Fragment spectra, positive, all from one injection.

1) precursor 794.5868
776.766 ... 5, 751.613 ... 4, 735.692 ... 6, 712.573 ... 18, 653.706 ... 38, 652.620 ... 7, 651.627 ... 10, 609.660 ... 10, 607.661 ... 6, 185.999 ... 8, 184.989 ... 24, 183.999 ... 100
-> Best ion formula, uncertain: C42H85NO10P+. A better scan would help confirm this. Confidence 0.64. tR 3212 s.
Annotated peaks: 183.999: C3H7NO6P+; 652.620: C41H82NO4+

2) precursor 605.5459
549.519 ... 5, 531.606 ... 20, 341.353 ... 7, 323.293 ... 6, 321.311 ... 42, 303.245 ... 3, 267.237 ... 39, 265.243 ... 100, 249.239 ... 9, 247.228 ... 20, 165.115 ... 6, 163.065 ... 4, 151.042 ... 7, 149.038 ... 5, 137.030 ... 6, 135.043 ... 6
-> Ion formula C39H73O4+; adduct and structure open. A better scan would help confirm this. tR 3218 s.

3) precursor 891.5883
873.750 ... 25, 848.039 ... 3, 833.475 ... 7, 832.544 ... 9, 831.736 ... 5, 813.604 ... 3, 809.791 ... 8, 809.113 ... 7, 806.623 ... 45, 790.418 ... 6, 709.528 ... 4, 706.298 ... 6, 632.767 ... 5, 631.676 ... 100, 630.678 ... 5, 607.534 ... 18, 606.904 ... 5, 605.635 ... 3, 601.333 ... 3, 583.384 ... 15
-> Best ion formula, uncertain: C47H88O13P+. Another ion of the same compound would help confirm this. tR 3225 s.

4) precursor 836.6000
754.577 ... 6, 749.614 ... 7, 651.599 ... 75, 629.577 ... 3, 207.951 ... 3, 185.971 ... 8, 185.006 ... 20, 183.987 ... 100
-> Best ion formula, uncertain: C48H85NO8P+. What was isolated is the M+2 isotope of that ion. tR 3228 s.

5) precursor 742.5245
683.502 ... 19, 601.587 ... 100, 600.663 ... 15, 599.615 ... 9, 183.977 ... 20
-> Best ion formula, uncertain: C41H75NO8P+. What was isolated is the M+2 isotope of that ion. tR 3231 s.

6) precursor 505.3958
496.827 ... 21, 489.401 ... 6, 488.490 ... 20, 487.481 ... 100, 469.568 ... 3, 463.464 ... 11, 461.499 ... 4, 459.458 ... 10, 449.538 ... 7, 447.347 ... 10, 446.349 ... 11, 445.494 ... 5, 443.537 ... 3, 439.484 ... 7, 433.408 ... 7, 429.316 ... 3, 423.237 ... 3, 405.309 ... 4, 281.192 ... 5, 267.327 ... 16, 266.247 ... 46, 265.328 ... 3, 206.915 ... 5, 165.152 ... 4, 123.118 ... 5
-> Best ion formula, uncertain: C30H53N2O4+. A better scan would help confirm this. tR 3232 s.

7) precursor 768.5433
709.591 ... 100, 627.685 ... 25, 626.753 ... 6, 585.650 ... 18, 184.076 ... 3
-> Best ion formula, uncertain: C41H80NNaO8P+. A better scan would help confirm this. Much of the strong signal is not assigned to this ion. tR 3236 s.

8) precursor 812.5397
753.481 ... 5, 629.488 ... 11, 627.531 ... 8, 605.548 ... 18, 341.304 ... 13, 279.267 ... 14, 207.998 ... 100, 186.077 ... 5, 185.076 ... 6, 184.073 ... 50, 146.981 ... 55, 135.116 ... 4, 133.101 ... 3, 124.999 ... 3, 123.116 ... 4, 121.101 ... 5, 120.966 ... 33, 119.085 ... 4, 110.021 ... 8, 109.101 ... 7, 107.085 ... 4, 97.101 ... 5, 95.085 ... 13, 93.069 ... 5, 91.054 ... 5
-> Probably PS 38:4, C44H78NO10P, as [M+H]+. A better scan would help confirm this. Confidence 0.84. tR 3238 s.
Annotated peaks: 91.054: C7H7+; 93.069: C7H9+; 95.085: C7H11+; 97.101: C7H13+; 109.101: C8H13+; 119.085: C9H11+; 121.101: C9H13+; 135.116: C10H15+; 184.073: C5H15NO4P+; 279.267: C19H35O+; 341.304: C21H41O3+; 605.548: C39H73O4+; 627.531: C41H71O4+; 629.488: C36H70O6P+

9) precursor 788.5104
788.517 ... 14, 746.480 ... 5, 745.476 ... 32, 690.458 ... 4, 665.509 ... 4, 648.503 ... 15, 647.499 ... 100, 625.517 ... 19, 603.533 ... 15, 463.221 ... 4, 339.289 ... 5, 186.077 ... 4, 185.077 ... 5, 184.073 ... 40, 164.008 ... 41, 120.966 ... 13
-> Best ion formula, uncertain: C43H76NNaO8P+. Class: Glycerophospholipids. Confidence 0.84. tR 3253 s.
Annotated peaks: 164.008: C2H8NNaO4P+; 339.289: C21H39O3+; 603.533: C39H71O4+; 625.517: C41H69O4+; 745.476: C41H71NaO8P+; 788.517: C43H76NNaO8P+ (precursor)

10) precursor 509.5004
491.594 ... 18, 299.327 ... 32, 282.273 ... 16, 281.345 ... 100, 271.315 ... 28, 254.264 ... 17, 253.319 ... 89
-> Ion formula C32H65N2O2+; adduct and structure open. A better scan would help confirm this. Much of the strong signal is not assigned to this ion. tR 3261 s.

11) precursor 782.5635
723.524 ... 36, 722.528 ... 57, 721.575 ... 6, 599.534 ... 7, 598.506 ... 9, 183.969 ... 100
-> Best ion formula, uncertain: C44H81NO8P+. Much of the strong signal is not assigned to this ion. tR 3262 s.

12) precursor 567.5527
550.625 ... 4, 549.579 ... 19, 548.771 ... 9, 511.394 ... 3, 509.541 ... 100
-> Likely inorganic or metal-containing ion. A better scan would help confirm this. Confidence 0.78. tR 3263 s.

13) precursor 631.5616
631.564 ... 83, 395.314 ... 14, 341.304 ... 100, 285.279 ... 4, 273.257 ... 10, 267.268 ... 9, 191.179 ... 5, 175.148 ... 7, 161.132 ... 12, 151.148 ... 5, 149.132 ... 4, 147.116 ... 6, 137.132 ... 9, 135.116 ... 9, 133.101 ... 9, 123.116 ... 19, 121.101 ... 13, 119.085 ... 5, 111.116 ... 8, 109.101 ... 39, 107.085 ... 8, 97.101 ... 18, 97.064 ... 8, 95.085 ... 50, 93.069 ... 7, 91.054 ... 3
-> C41H75O4+; most likely C41H76O5 as [M+H-H2O]+. No structure assigned. Class: Glycerolipids. Confidence 0.91. tR 3265 s.
Annotated peaks: 93.069: C7H9+; 95.085: C7H11+; 97.064: C6H9O+; 97.101: C7H13+; 107.085: C8H11+; 109.101: C8H13+; 111.116: C8H15+; 119.085: C9H11+; 121.101: C9H13+; 123.116: C9H15+; 133.101: C10H13+; 135.116: C10H15+; 137.132: C10H17+; 147.116: C11H15+; 151.148: C11H19+; 161.132: C12H17+; 175.148: C13H19+; 191.179: C14H23+; 267.268: C18H35O+; 273.257: C20H33+; 341.304: C21H41O3+; 395.314: C24H43O4+; 631.564: C41H75O4+ (precursor)

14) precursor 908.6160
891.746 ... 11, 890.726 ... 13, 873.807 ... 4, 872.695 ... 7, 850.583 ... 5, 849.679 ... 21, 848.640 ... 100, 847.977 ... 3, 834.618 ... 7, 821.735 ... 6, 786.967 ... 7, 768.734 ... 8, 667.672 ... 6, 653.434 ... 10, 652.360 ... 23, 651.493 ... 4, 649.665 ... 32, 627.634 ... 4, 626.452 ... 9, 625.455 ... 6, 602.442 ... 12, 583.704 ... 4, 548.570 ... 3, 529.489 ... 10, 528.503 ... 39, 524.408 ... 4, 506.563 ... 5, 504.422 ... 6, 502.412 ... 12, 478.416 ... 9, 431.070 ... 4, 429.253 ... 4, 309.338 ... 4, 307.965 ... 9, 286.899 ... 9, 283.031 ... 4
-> Best ion formula, uncertain: C47H91NO13P+. tR 3266 s.

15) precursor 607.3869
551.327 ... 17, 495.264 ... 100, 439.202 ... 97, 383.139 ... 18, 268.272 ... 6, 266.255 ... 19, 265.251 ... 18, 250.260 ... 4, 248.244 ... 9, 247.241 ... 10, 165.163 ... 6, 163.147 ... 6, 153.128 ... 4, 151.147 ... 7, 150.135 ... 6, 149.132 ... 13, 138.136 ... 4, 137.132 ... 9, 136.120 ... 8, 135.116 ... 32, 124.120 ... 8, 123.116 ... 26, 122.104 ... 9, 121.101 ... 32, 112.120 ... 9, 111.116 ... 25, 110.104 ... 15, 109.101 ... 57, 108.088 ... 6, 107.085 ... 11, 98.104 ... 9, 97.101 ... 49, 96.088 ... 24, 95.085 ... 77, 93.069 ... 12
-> C38H56O4P+; most likely C38H55O4P as [M+H]+. No structure assigned. Confidence 0.89. tR 3267 s.
Ranked candidates for C38H55O4P [M+H]+: CC(C)(C)c1ccc(OP(=O)(Oc2ccc(C(C)(C)C)cc2C(C)(C)C)Oc2ccc(C(C)(C)C)cc2C(C)(C)C)cc1 (in silico) (0.15); (2-tert-butylphenyl) bis(2,4-ditert-butylphenyl) phosphate, CC(C)(C)c1ccc(OP(=O)(Oc2ccccc2C(C)(C)C)Oc2ccc(C(C)(C)C)cc2C(C)(C)C)c(C(C)(C)C)c1 (0.04); something else (0.81)
Annotated peaks: 93.069: C7H9+; 95.085: C7H11+; 97.101: C7H13+; 107.085: C8H11+; 109.101: C8H13+; 111.116: C8H15+; 121.101: C9H13+; 123.116: C9H15+; 135.116: C10H15+; 137.132: C10H17+; 149.132: C11H17+; 151.147: C11H19+; 163.147: C12H19+; 165.163: C12H21+; 247.241: C18H31+; 265.251: C18H33O+; 383.139: C22H24O4P+; 439.202: C26H32O4P+; 495.264: C30H40O4P+; 551.327: C34H48O4P+

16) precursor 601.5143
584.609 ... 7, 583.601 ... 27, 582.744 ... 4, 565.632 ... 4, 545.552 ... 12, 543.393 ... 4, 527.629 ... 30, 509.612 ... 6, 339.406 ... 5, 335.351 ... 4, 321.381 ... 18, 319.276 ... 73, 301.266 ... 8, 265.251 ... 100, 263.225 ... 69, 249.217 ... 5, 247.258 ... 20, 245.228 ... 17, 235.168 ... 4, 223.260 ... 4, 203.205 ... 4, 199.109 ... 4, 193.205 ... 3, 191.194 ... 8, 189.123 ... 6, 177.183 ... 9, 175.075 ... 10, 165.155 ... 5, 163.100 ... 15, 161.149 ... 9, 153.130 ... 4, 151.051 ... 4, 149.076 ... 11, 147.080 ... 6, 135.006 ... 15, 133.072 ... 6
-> Best ion formula, uncertain: C39H69O4+. tR 3269 s.

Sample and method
Source: Homo sapiens
Acquired on: LTQ Orbitrap Velos
Time: 12 hours
Treatment: MERS-CoV delta35 mutant infection
Material: Calu-3 2B4 cells
Method: lipidomics, positive mode
Study: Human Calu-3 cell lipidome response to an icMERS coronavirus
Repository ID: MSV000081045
